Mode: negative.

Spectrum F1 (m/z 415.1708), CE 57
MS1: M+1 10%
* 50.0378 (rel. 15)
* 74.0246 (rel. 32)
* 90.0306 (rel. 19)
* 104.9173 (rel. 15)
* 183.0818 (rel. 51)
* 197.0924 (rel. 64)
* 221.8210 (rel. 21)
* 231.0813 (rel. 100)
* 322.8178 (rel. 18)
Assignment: Formula: undetermined. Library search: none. Eluted at 2.5 min.

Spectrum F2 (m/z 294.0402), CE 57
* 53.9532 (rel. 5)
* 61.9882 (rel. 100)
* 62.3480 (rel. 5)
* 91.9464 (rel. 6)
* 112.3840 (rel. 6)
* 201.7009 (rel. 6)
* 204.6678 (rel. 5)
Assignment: Ion formula probably C8H12N3O7S-. Confidence 0.67. Eluted at 3.7 min.

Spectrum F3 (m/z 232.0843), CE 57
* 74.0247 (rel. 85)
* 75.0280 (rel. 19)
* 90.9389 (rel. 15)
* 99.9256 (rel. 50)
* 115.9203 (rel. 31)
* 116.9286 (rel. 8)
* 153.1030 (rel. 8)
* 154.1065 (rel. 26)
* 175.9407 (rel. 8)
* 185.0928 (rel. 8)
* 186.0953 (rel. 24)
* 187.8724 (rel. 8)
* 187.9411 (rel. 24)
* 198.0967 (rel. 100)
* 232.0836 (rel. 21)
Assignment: Losses from the precursor: H2S to 198.0967. Ion formula C9H15N2O3S-; adduct and structure open. What was isolated is the M+1 isotope of that ion. The spectrum may be mixed. Eluted at 3.1 min.

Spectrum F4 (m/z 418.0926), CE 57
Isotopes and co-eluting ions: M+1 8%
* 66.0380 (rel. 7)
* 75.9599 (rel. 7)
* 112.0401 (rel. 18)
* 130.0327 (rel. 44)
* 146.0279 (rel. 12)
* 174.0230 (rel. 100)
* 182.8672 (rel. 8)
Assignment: Candidate ion formulas, none certain: C15H20N3O9S- (score 0.83, explains 75%). If right, neutral C15H21N3O9S, [M-H]-. Assuming C15H20N3O9S-: main product ions: 174.0230 C6H8NO3S-, 130.0327 C5H8NOS-. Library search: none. Eluted at 4.8 min.

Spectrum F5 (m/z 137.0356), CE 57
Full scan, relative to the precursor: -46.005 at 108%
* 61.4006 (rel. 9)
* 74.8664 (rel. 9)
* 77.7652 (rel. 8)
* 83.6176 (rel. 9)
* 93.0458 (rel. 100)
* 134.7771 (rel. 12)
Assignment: Losses from the precursor: CO2 to 93.0458. Ion formula C6H5N2O2-; adduct and structure open. A better scan would help confirm this. Confidence 0.98. Eluted at 3.8 min.

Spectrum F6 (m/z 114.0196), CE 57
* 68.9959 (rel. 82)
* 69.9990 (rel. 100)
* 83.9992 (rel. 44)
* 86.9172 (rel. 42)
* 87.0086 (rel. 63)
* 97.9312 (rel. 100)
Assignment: Losses from the precursor: HCN to 87.0086. Likely formula C4H5NO3 ([M-H]-, ion C4H4NO3-). Some main peaks are unassigned, so the spectrum may be mixed. Eluted at 2.3 min.

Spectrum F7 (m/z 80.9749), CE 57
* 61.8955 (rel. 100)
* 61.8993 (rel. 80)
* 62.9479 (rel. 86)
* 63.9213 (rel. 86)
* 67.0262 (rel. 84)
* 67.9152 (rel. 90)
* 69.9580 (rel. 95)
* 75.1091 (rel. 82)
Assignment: Reads as inorganic or metal-containing ion. Confidence 0.65. Eluted at 2.3 min.

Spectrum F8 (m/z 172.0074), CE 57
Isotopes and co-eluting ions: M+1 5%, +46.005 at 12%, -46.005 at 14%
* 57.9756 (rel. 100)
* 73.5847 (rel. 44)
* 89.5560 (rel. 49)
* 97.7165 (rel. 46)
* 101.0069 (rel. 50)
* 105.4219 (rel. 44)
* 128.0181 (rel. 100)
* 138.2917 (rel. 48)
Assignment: Losses from the precursor: CO2 to 128.0181. Assigned ions: 128.0181 C5H6NOS-, 101.0069 C4H5OS-, 57.9756 CNS-. Ion formula C6H6NO3S-; adduct and structure open. Confidence 0.97. Eluted at 2.5 min.

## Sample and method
Source: Homo sapiens
MS platform: Thermo Q Exactive HF hybrid Orbitrap
Material: A549 cells
Time: 4 days
Treatment: mock infection (DMEM only)
Strain: A549
This injection: genotype: Human
Study: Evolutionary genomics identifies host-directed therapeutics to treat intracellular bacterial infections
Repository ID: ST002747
